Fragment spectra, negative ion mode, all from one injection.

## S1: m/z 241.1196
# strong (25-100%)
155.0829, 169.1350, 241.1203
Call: Fragment formulas: 169.1350 C9H17N2O-, 155.0829 C7H11N2O2-. C11H17N2O4-; most likely C11H18N2O4 as [M-H]-. No structure assigned. Estimated probability 0.90.

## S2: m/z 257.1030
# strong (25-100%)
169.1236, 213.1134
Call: Precursor loses CO2 to 213.1134. Peaks explained: 213.1134 C11H17O4-, 169.1236 C10H17O2-. C12H17O6-; most likely C12H18O6 as [M-H]-. No structure assigned. Estimated probability 0.98.

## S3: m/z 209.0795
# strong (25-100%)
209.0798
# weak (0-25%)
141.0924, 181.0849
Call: Precursor loses CO to 181.0849. C9H14NaO4-; most likely C9H16O4 as [M+Na-2H]-. No structure assigned. This ion alone may not settle the call. Estimated probability 0.86.

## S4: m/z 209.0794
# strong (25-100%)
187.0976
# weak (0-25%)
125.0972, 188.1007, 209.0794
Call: Ion formula C9H14NaO4-; adduct and structure open. This ion alone may not settle the call. Much of the strong signal is not assigned to this ion.

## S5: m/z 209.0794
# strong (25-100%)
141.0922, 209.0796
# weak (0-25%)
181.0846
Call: Precursor loses CO to 181.0846. C9H14NaO4-; most likely C9H16O4 as [M+Na-2H]-. No structure assigned. This ion alone may not settle the call. Estimated probability 0.86.

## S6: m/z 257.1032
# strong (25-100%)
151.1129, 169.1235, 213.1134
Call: Precursor loses CO2 to 213.1134. C12H17O6-; most likely C12H18O6 as [M-H]-. No structure assigned. Estimated probability 0.99.

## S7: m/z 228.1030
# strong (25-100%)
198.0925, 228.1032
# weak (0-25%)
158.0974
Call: Precursor loses CH2O to 198.0925. Main product ions: 198.0925 C13H12NO-, 158.0974 C11H12N-. C14H14NO2-; most likely C14H15NO2 as [M-H]-. No structure assigned. Estimated probability 0.95.

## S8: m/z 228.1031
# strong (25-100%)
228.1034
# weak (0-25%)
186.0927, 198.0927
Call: Precursor loses CH2O to 198.0927, C2H2O to 186.0927. Assigned ions: 198.0927 C13H12NO-, 186.0927 C12H12NO-. C14H14NO2-; most likely C14H15NO2 as [M-H]-. No structure assigned. Estimated probability 0.99.

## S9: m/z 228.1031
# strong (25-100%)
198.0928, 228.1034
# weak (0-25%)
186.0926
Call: Precursor loses CH2O to 198.0928, C2H2O to 186.0926. Peaks explained: 198.0928 C13H12NO-, 186.0926 C12H12NO-. C14H14NO2-; most likely C14H15NO2 as [M-H]-. No structure assigned. Estimated probability 0.99.

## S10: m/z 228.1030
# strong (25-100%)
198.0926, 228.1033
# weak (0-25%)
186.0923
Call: Precursor loses CH2O to 198.0926, C2H2O to 186.0923. Main product ions: 198.0926 C13H12NO-, 186.0923 C12H12NO-. C14H14NO2-; most likely C14H15NO2 as [M-H]-. No structure assigned. Estimated probability 0.99.

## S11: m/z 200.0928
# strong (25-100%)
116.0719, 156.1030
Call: Precursor loses CO2 to 156.1030. Fragment formulas: 156.1030 C8H14NO2-, 116.0719 C5H10NO2-. C9H14NO4-; most likely C9H15NO4 as [M-H]-. No structure assigned. Estimated probability 0.91.

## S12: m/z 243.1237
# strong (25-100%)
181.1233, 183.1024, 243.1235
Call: Precursor loses C2H4O2 to 183.1024. Ion formula C12H19O5-; adduct and structure open. This scan alone may not settle the call. Estimated probability 0.98.

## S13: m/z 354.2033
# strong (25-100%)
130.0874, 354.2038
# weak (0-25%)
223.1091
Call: Fragments: 223.1091 C11H15N2O3-, 130.0874 C6H12NO2-. Best ion formula, uncertain: C17H28N3O5-. Estimated probability 0.82.

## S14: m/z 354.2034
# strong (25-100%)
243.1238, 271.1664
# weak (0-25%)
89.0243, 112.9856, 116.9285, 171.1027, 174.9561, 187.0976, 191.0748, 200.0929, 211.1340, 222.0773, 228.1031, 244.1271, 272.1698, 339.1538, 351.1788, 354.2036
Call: C17H28N3O5-; most likely C17H29N3O5 as [M-H]-. No structure assigned. This scan alone may not settle the call. Estimated probability 0.77.

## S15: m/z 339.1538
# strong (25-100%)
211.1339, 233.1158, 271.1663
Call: Ion formula C14H24N2NaO6-; adduct and structure open. Class: Carboxylic acids and derivatives. This ion alone may not settle the call. Estimated probability 0.98.

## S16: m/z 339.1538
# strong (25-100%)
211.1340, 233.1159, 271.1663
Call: Ion formula C14H24N2NaO6-; adduct and structure open. Class: Carboxylic acids and derivatives. This ion alone may not settle the call. Estimated probability 0.97.

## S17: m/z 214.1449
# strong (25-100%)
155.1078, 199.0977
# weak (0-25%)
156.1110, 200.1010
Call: Best ion formula, uncertain: C11H20NO3-. Much of the strong signal is not assigned to this ion.

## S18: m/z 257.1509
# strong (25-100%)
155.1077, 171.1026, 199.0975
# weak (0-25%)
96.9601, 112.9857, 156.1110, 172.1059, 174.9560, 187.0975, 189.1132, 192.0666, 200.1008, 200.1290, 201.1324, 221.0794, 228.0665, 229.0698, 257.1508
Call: Small ions: 171.1026 C9H15O3-, 155.1077 C9H15O2-. Tentative formulas, best first: C12H21N2O4-, score 0.50. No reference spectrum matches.

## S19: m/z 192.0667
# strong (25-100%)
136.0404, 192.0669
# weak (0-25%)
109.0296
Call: Peaks explained: 136.0404 C7H6NO2-, 109.0296 C6H5O2-. C10H10NO3-; most likely C10H11NO3 as [M-H]-. No structure assigned. Estimated probability 0.90.

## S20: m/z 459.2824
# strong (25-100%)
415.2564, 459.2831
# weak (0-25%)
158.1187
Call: Assigned ions: 415.2564 C19H35N4O6-, 158.1187 C8H16NO2-. Best ion formula, uncertain: C21H39N4O7-. Estimated probability 0.67.

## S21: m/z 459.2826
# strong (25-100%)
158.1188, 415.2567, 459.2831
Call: Fragment formulas: 415.2567 C19H35N4O6-, 158.1188 C8H16NO2-. Best ion formula, uncertain: C21H39N4O7-. Estimated probability 0.67.

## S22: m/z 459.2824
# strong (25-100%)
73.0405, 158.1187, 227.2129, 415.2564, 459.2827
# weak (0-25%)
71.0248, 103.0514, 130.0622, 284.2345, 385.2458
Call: Assigned ions: 415.2564 C19H35N4O6-, 158.1187 C8H16NO2-, 73.0405 C2H5N2O-. C21H39N4O7-; most likely C21H40N4O7 as [M-H]-. No structure assigned. Estimated probability 0.82.

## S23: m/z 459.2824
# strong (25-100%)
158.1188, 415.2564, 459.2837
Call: Fragments: 415.2564 C19H35N4O6-, 158.1188 C8H16NO2-. Best ion formula, uncertain: C21H39N4O7-. Estimated probability 0.67.

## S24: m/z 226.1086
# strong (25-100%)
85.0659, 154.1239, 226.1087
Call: Fragments: 154.1239 C9H16NO-, 85.0659 C5H9O-. C11H16NO4-; most likely C11H17NO4 as [M-H]-. No structure assigned. Estimated probability 0.97.

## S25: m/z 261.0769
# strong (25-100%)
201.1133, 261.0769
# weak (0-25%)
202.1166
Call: Ion formula C14H13O5-; adduct and structure open. This scan alone may not settle the call.
